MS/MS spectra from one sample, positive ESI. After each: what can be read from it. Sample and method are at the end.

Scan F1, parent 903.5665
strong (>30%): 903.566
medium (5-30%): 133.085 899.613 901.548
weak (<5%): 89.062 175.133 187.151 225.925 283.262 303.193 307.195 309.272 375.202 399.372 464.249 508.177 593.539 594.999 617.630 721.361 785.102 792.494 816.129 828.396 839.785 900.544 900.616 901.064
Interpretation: Ion formula probably C45H84NaO16+. This ion alone may not settle the call. Retention time: 6.4 min.

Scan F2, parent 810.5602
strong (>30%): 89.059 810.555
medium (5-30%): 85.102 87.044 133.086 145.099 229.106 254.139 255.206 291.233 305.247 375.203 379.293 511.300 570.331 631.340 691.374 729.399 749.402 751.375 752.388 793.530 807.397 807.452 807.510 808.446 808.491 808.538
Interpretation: Ion formula probably C41H80NO14+. This scan alone may not settle the call. Retention time: 6.4 min.

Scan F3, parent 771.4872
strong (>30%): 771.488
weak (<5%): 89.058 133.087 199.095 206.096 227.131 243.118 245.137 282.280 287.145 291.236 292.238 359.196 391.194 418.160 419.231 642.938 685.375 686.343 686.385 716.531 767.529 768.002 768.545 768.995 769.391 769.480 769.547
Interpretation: Ion formula probably C39H72NaO13+. Retention time: 6.4 min.

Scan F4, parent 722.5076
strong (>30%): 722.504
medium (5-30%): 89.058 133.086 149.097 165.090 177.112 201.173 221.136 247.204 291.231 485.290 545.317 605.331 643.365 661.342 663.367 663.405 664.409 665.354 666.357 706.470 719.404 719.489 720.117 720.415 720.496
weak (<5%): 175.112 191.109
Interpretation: The ion is C37H72NO12+. This scan alone may not settle the call. Retention time: 6.4 min.

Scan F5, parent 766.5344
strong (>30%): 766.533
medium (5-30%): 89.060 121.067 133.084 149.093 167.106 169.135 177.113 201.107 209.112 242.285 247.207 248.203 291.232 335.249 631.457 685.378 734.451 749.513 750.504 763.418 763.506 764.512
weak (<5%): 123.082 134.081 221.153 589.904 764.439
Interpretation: Ion formula probably C39H76NO13+. This scan alone may not settle the call. Retention time: 6.4 min.

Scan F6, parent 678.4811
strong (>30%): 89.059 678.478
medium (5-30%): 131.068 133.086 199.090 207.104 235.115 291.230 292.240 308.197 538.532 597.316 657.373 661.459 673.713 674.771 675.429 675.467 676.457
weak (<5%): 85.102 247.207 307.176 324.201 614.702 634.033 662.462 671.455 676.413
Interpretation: Ion formula probably C35H68NO11+. This scan alone may not settle the call. Retention time: 6.4 min.

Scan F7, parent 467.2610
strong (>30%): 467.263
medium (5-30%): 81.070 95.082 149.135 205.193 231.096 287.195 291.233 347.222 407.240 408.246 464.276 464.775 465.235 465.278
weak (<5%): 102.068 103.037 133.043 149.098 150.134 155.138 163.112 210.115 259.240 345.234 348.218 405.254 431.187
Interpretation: Ion formula probably C23H40NaO8+. Retention time: 6.4 min.

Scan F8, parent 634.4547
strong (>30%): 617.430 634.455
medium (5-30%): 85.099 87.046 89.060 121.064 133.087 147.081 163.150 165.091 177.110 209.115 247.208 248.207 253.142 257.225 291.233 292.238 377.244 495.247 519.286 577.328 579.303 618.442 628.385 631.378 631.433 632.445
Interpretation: The ion is C33H64NO10+. Retention time: 6.5 min.

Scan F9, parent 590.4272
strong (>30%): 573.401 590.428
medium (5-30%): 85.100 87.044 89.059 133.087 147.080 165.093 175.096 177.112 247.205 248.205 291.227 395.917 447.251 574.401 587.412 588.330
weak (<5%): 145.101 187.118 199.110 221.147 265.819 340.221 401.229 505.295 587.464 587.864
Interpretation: Ion C31H60NO9+, likely [M+NH4]+ of C31H56O9; structure open. Retention time: 6.5 min.
Ranked candidates for C31H56O9 [M+NH4]+: CCCCCCC(C)(C)c1ccc(OCCOCCOCCOCCOCCOCCOCCOCCO)cc1: 19% | CCCCCCCCCc1ccc(OCCOCCOCCOCCOCCOCCOCCOCCO)cc1: 18% | other: 63%

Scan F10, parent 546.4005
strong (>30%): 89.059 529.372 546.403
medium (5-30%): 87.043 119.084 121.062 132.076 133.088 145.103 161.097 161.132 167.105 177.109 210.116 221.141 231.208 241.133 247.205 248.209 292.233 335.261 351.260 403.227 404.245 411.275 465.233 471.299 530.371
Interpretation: Mass differences fit NH3 to 529.372. By mass alone: 161.132 C12H17+, 89.059 C4H9O2+. Often a marker: 89.059 (polyethylene glycol unit); isomers are possible. Retention time: 6.5 min.

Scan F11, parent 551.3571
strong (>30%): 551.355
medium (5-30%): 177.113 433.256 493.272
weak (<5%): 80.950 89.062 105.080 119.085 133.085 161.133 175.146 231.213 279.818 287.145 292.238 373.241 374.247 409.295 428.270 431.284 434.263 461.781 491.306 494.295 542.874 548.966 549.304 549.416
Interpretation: Ion formula probably C31H51O8+. Retention time: 6.5 min.

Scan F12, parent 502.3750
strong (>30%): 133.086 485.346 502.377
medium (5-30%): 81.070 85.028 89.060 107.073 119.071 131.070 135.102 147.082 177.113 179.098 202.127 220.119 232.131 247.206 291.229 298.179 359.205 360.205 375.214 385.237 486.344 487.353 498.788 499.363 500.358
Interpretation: Ion formula probably C27H52NO7+. Retention time: 6.5 min.

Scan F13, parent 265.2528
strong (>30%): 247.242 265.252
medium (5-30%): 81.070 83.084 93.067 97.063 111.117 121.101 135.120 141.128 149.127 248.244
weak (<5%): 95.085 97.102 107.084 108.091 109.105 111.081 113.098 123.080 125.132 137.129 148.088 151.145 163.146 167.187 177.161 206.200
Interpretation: Ion C18H33O+, likely [M+H-H2O]+ of C18H34O2; structure open. Retention time: 6.5 min.

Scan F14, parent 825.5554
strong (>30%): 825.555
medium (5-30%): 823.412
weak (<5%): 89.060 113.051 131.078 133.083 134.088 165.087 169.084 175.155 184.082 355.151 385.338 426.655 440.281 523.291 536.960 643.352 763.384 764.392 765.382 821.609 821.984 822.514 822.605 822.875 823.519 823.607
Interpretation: Ion formula probably C40H82NaO15+. This ion alone may not settle the call. Retention time: 6.6 min.

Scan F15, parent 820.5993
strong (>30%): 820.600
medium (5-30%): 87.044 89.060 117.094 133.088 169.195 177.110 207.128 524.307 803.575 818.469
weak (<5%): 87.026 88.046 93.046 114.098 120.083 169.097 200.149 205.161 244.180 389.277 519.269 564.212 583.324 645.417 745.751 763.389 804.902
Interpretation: Ion formula probably C40H86NO15+. Retention time: 6.6 min.

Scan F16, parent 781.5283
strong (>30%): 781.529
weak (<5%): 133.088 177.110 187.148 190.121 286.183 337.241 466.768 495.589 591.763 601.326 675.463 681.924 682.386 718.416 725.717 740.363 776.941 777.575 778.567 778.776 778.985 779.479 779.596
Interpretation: Ion formula probably C38H78NaO14+. This ion alone may not settle the call. Retention time: 6.6 min.

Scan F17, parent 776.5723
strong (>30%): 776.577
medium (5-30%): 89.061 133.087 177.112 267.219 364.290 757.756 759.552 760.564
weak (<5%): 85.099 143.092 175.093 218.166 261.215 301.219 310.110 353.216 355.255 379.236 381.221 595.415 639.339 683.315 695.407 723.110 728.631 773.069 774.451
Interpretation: Ion formula probably C38H82NO14+. This scan alone may not settle the call. Retention time: 6.6 min.

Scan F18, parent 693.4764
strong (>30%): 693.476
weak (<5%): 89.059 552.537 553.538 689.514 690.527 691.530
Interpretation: Ion formula probably C36H69O12+. This scan alone may not settle the call. Retention time: 6.6 min.

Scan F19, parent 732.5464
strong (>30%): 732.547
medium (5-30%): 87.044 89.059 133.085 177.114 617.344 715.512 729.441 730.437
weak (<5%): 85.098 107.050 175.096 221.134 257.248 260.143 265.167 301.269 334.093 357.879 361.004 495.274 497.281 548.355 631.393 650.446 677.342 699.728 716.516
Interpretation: Ion formula probably C36H78NO13+. Retention time: 6.6 min.

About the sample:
Organism or sample type: Homo sapiens
MS platform: maXis impact HD
Sample: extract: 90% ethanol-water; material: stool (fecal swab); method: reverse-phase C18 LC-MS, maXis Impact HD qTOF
Project: American Gut Phase 1 - Metabolomics
Repository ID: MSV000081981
